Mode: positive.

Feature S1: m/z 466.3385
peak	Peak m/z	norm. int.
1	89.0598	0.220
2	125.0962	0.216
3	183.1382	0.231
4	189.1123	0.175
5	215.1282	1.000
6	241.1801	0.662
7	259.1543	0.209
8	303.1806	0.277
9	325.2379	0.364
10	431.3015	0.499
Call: Precursor loses H2O + NH3 to 431.3015. By mass alone: 125.0962 C8H13O+, 89.0598 C4H9O2+. Tentative formulas, best first: C23H48NO8+ (score 0.36, explains 76%). Elutes at 9.4 min.

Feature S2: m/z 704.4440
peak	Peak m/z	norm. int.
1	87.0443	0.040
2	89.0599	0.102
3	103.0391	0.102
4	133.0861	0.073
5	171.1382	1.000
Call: Tentatively CCCCCCCC(=O)OCCOCCOCCOCCOCCOCCOCCOCCOCCOCCOCCOCC(=O)O (C32H62O15, [M+NH4]+). Likely class: Carboxylic acids and derivatives. Elutes at 9.4 min.
Peak assignments: m/z 87.0443 C4H7O2+; m/z 89.0599 C4H9O2+; m/z 103.0391 C4H7O3+; m/z 171.1382 C10H19O2+
Possible structures for C32H62O15 [M+NH4]+ (probability): CCCCCCCC(=O)OCCOCCOCCOCCOCCOCCOCCOCCOCCOCCOCCOCC(=O)O, p=54%; CCCCCCCC(=O)OCCOC(=O)COCCOCCOCCOCCOCCOCCOCCOCCOCCOCCO (in silico), p=3%; other, p=43%

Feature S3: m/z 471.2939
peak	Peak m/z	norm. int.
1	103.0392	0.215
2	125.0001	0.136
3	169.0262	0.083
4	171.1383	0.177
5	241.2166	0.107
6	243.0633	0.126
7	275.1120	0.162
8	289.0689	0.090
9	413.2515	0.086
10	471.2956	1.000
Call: By mass alone: 171.1383 C10H19O2+, 103.0392 C4H7O3+. Elutes at 9.4 min.

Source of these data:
Source given for the study: environmental samples
Mass spectrometer: Q Exactive
Preparation in this study: Water and aerosol filter extracts cleaned up by PPL solid-phase extraction, analysed by non-targeted LC-MS/MS on a Q Exactive.
Study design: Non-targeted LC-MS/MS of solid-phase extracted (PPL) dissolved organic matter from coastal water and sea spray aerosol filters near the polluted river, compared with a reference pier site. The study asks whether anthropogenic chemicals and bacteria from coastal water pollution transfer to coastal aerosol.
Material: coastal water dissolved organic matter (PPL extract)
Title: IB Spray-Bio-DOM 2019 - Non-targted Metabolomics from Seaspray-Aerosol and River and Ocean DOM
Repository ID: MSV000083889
